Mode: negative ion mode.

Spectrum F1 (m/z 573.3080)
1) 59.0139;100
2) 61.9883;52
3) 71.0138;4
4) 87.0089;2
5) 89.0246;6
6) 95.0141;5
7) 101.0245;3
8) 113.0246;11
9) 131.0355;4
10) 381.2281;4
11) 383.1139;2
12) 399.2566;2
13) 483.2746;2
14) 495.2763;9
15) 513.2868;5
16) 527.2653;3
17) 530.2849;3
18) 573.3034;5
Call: Formula candidates: C33H41N4O5- 0.18. Small ions: 113.0246 C5H5O3-, 89.0246 C3H5O3-, 59.0139 C2H3O2-. Energy setting: 27.5.

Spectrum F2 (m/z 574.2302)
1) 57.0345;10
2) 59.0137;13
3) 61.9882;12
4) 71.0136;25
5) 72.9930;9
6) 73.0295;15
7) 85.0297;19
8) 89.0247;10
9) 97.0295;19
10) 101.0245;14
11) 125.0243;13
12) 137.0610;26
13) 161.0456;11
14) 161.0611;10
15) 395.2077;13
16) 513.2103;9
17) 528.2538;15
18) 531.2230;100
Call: Tentative composition C29H36NO11-. Confidence 0.81. Energy setting: 27.5.
Peaks: 531.2230: C28H35O10-; 395.2077: C21H31O7-; 161.0611: C10H9O2-; 161.0456: C6H9O5-; 137.0610: C8H9O2-; 125.0243: C6H5O3-; 101.0245: C4H5O3-; 97.0295: C5H5O2-; 89.0247: C3H5O3-; 85.0297: C4H5O2-; 73.0295: C3H5O2-; 72.9930: C2HO3-; 71.0136: C3H3O2-; 59.0137: C2H3O2-; 57.0345: C3H5O-

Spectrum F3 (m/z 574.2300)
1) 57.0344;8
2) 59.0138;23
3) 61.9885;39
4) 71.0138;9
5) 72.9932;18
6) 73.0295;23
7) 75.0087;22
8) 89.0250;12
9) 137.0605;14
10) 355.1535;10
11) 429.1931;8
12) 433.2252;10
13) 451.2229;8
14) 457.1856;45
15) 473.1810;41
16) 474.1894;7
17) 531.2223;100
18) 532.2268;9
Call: Tentative composition C29H36NO11-. Confidence 0.64. Energy setting: 27.5.
Peaks: 473.1810: C25H29O9-; 433.2252: C24H33O7-; 429.1931: C24H29O7-; 137.0605: C8H9O2-; 89.0250: C3H5O3-; 75.0087: C2H3O3-; 73.0295: C3H5O2-; 72.9932: C2HO3-; 71.0138: C3H3O2-; 59.0138: C2H3O2-; 57.0344: C3H5O-

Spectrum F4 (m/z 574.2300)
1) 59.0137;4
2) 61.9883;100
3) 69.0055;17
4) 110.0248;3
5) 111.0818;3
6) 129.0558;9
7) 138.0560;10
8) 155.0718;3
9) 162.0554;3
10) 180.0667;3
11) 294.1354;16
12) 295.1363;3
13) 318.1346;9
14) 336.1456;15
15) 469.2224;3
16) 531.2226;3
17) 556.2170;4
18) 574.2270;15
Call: Small ions: 138.0560 C7H8NO2-, 129.0558 C6H9O3-. Energy setting: 27.5.

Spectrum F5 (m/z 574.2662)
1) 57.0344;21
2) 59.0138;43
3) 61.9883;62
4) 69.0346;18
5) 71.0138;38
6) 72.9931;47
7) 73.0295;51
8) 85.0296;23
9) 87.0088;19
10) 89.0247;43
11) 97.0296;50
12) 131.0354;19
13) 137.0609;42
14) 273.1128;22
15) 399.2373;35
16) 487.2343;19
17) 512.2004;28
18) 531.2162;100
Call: Small ions: 131.0354 C5H7O4-, 97.0296 C5H5O2-, 89.0247 C3H5O3-, 87.0088 C3H3O3-, 85.0296 C4H5O2-, 73.0295 C3H5O2-, 72.9931 C2HO3-, 71.0138 C3H3O2-, 69.0346 C4H5O-, 59.0138 C2H3O2-, 57.0344 C3H5O-. Energy setting: 27.5.

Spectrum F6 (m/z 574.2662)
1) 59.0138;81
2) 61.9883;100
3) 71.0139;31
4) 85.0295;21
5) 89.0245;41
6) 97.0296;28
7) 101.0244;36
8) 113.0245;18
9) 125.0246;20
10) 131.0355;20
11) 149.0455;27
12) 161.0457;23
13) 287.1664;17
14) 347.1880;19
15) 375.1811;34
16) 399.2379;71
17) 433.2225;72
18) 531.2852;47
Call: Tentative composition C30H40NO10-. Confidence 0.72. Energy setting: 27.5.
Peaks: 375.1811: C21H27O6-; 347.1880: C20H27O5-; 287.1664: C18H23O3-; 161.0457: C6H9O5-; 149.0455: C5H9O5-; 131.0355: C5H7O4-; 125.0246: C6H5O3-; 113.0245: C5H5O3-; 101.0244: C4H5O3-; 97.0296: C5H5O2-; 89.0245: C3H5O3-; 85.0295: C4H5O2-; 71.0139: C3H3O2-; 59.0138: C2H3O2-

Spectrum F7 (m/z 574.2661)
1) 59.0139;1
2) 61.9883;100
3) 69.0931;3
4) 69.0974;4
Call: Tentative composition C30H40NO10-. Confidence 0.51. Energy setting: 27.5.

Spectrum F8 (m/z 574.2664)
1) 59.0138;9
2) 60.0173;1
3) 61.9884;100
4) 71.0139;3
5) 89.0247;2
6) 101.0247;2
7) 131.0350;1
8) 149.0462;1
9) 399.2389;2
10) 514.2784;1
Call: Formula candidates: C30H40NO10- 0.89. Small ions: 59.0138 C2H3O2-. Energy setting: 27.5.

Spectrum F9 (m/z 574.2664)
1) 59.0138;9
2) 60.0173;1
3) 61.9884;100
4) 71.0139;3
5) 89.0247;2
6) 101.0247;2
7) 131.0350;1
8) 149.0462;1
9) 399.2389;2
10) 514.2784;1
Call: Formula candidates: C30H40NO10- 0.89. Small ions: 59.0138 C2H3O2-. Energy setting: 27.5.

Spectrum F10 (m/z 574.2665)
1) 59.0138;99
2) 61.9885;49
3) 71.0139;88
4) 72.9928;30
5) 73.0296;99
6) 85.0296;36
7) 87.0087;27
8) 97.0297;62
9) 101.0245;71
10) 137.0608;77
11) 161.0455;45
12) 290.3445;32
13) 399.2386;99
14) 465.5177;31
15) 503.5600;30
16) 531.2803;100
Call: Tentative composition C30H40NO10-. Confidence 0.64. Energy setting: 27.5.
Peaks: 399.2386: C21H35O7-; 161.0455: C6H9O5-; 137.0608: C8H9O2-; 101.0245: C4H5O3-; 97.0297: C5H5O2-; 87.0087: C3H3O3-; 85.0296: C4H5O2-; 73.0296: C3H5O2-; 72.9928: C2HO3-; 71.0139: C3H3O2-; 59.0138: C2H3O2-

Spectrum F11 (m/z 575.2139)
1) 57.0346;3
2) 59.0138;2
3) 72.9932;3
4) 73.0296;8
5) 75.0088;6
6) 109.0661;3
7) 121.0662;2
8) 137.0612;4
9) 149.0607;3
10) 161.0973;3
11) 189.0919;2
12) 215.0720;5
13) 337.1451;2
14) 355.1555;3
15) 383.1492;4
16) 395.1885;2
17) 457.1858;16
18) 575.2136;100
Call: C29H35O12-; most likely C29H36O12 as [M-H]-. No structure assigned. Confidence 0.97. Energy setting: 27.5.
Peaks: 575.2136: C29H35O12- (precursor); 355.1555: C21H23O5-; 337.1451: C21H21O4-; 215.0720: C13H11O3-; 189.0919: C12H13O2-; 161.0973: C11H13O-; 149.0607: C9H9O2-; 137.0612: C8H9O2-; 121.0662: C8H9O-; 109.0661: C7H9O-; 75.0088: C2H3O3-; 73.0296: C3H5O2-; 72.9932: C2HO3-; 59.0138: C2H3O2-; 57.0346: C3H5O-

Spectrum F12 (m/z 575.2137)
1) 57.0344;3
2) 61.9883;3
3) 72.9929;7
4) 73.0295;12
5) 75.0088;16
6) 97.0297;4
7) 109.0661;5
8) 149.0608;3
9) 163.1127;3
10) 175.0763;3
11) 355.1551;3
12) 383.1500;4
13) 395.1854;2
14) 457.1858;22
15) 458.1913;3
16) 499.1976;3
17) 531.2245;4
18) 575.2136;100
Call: Tentative composition C29H35O12-. Confidence 0.82. Energy setting: 27.5.
Peaks: 575.2136: C29H35O12- (precursor); 531.2245: C28H35O10-; 499.1976: C27H31O9-; 383.1500: C22H23O6-; 355.1551: C21H23O5-; 175.0763: C11H11O2-; 163.1127: C11H15O-; 149.0608: C9H9O2-; 109.0661: C7H9O-; 97.0297: C5H5O2-; 75.0088: C2H3O3-; 73.0295: C3H5O2-; 72.9929: C2HO3-; 57.0344: C3H5O-

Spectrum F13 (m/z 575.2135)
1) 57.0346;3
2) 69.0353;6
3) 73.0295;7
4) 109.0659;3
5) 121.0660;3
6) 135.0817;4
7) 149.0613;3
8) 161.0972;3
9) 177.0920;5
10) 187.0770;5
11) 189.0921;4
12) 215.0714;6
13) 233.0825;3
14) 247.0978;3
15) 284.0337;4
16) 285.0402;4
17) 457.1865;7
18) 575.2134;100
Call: C29H35O12-; most likely C29H36O12 as [M-H]-. No structure assigned. Confidence 0.84. Energy setting: 27.5.
Peaks: 575.2134: C29H35O12- (precursor); 457.1865: C25H29O8-; 285.0402: C15H9O6-; 284.0337: C15H8O6-•; 247.0978: C14H15O4-; 233.0825: C13H13O4-; 215.0714: C13H11O3-; 189.0921: C12H13O2-; 187.0770: C12H11O2-; 177.0920: C11H13O2-; 161.0972: C11H13O-; 149.0613: C9H9O2-; 135.0817: C9H11O-; 121.0660: C8H9O-; 109.0659: C7H9O-; 73.0295: C3H5O2-; 69.0353: C4H5O-; 57.0346: C3H5O-

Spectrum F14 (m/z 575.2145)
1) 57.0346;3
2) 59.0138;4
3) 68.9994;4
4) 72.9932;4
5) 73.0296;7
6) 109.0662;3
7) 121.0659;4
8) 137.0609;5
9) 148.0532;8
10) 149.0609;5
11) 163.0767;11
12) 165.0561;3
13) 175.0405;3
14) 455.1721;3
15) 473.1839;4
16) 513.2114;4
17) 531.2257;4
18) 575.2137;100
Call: Formula candidates: C30H31N4O8- 0.26. Neutral losses: CO2 to 531.2257. Small ions: 121.0659 C8H9O-, 109.0662 C7H9O-, 73.0296 C3H5O2-, 72.9932 C2HO3-, 59.0138 C2H3O2-, 57.0346 C3H5O-. Energy setting: 27.5.

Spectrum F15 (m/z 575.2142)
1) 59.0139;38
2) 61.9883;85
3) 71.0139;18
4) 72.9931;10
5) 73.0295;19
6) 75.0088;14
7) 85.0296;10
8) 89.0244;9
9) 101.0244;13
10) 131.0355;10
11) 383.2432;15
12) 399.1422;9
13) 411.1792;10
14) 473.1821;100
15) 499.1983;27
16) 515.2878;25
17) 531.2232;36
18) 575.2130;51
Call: Small ions: 131.0355 C5H7O4-, 101.0244 C4H5O3-, 89.0244 C3H5O3-, 85.0296 C4H5O2-, 75.0088 C2H3O3-, 73.0295 C3H5O2-, 72.9931 C2HO3-, 71.0139 C3H3O2-, 59.0139 C2H3O2-. Energy setting: 27.5.

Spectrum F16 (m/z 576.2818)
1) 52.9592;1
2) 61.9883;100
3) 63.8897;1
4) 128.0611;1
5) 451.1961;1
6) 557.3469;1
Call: Tentative composition C30H42NO10-. Confidence 0.52. Energy setting: 27.5.

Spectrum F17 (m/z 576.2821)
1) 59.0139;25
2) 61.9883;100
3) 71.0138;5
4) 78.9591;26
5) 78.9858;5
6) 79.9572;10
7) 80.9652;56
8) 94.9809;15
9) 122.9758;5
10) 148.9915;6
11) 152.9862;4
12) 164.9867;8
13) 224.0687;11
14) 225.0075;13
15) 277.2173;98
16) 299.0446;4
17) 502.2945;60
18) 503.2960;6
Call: Small ions: 71.0138 C3H3O2-, 59.0139 C2H3O2-. Energy setting: 27.5.

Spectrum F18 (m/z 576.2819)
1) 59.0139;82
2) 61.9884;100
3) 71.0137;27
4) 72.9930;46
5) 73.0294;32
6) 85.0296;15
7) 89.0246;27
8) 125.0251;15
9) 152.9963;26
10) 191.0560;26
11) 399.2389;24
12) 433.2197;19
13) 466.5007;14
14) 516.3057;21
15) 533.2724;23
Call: Tentative composition C30H42NO10-. Confidence 0.51. Energy setting: 27.5.
Peaks: 399.2389: C21H35O7-; 191.0560: C7H11O6-; 125.0251: C6H5O3-; 89.0246: C3H5O3-; 85.0296: C4H5O2-; 73.0294: C3H5O2-; 72.9930: C2HO3-; 71.0137: C3H3O2-; 59.0139: C2H3O2-

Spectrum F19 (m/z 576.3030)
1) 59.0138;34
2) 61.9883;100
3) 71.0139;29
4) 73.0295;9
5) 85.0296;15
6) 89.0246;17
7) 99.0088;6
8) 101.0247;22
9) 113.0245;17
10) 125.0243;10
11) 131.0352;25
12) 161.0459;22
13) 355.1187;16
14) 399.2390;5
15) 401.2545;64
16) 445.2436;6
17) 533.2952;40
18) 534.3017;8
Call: Tentative composition C27H46NO12-. Confidence 0.77. Energy setting: 27.5.
Peaks: 401.2545: C21H37O7-; 399.2390: C21H35O7-; 161.0459: C6H9O5-; 131.0352: C5H7O4-; 125.0243: C6H5O3-; 113.0245: C5H5O3-; 101.0247: C4H5O3-; 99.0088: C4H3O3-; 89.0246: C3H5O3-; 85.0296: C4H5O2-; 73.0295: C3H5O2-; 71.0139: C3H3O2-; 59.0138: C2H3O2-

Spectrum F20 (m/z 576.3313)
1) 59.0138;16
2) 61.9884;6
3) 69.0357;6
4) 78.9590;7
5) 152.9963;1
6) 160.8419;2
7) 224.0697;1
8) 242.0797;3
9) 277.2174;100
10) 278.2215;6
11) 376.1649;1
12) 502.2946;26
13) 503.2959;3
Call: C28H51NO9P-; most likely C26H48NO7P as [M+CH3COO]-. No structure assigned. Likely class: Glycerophospholipids. Confidence 0.85. Energy setting: 27.5.
Peaks: 502.2946: C25H45NO7P-; 277.2174: C18H29O2-; 78.9590: O3P-; 69.0357: C4H5O-; 59.0138: C2H3O2-

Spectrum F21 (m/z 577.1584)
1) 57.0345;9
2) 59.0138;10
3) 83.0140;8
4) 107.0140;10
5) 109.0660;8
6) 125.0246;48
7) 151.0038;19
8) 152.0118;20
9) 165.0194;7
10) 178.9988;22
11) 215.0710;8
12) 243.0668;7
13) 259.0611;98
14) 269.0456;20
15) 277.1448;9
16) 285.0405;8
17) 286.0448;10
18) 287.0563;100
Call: C27H29O14-; most likely C27H30O14 as [M-H]-. No structure assigned. Likely class: Flavonoids. Confidence 0.82. Energy setting: 27.5.
Peaks: 287.0563: C15H11O6-; 285.0405: C15H9O6-; 277.1448: C16H21O4-; 269.0456: C15H9O5-; 259.0611: C14H11O5-; 243.0668: C14H11O4-; 215.0710: C13H11O3-; 165.0194: C8H5O4-; 152.0118: C7H4O4-•; 125.0246: C6H5O3-; 109.0660: C7H9O-; 83.0140: C4H3O2-; 59.0138: C2H3O2-; 57.0345: C3H5O-

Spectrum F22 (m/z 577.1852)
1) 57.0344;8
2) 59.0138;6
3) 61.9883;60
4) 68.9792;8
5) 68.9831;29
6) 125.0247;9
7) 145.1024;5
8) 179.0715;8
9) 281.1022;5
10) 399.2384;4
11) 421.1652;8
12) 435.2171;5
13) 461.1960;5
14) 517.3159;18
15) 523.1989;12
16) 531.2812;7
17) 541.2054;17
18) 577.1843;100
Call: Small ions: 145.1024 C11H13-, 125.0247 C6H5O3-, 59.0138 C2H3O2-, 57.0344 C3H5O-. Energy setting: 27.5.

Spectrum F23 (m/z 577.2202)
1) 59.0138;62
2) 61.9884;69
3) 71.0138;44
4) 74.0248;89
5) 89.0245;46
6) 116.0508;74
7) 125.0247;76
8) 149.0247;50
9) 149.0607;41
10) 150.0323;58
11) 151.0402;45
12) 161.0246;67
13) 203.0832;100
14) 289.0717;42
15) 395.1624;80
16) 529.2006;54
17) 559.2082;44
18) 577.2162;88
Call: Formula candidates: C31H33N2O9- 0.20. Small ions: 125.0247 C6H5O3-, 116.0508 C8H6N-, 89.0245 C3H5O3-, 74.0248 C2H4NO2-, 71.0138 C3H3O2-, 59.0138 C2H3O2-. Energy setting: 27.5.

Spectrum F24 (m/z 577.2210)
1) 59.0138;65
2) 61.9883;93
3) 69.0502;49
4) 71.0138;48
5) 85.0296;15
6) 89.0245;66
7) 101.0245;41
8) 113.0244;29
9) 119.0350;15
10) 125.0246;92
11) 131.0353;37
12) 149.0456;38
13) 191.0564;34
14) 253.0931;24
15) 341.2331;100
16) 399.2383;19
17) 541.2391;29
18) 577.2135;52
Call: Small ions: 149.0456 C5H9O5-, 131.0353 C5H7O4-, 125.0246 C6H5O3-, 119.0350 C4H7O4-, 113.0244 C5H5O3-, 101.0245 C4H5O3-, 89.0245 C3H5O3-, 85.0296 C4H5O2-, 71.0138 C3H3O2-, 59.0138 C2H3O2-. Energy setting: 27.5.

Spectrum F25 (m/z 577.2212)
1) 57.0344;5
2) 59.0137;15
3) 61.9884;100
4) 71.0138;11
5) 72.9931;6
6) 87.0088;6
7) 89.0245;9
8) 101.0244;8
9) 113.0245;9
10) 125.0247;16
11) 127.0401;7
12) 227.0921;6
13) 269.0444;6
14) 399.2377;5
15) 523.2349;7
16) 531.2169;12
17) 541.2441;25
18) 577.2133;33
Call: Neutral losses: HCl to 541.2441, CH2O2 to 531.2169. Small ions: 127.0401 C6H7O3-, 125.0247 C6H5O3-, 113.0245 C5H5O3-, 101.0244 C4H5O3-, 89.0245 C3H5O3-, 87.0088 C3H3O3-, 72.9931 C2HO3-, 71.0138 C3H3O2-, 59.0137 C2H3O2-, 57.0344 C3H5O-. Energy setting: 27.5.

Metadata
Organism listed for the study: Schisandra chinensis
MS platform: Q Exactive
Project: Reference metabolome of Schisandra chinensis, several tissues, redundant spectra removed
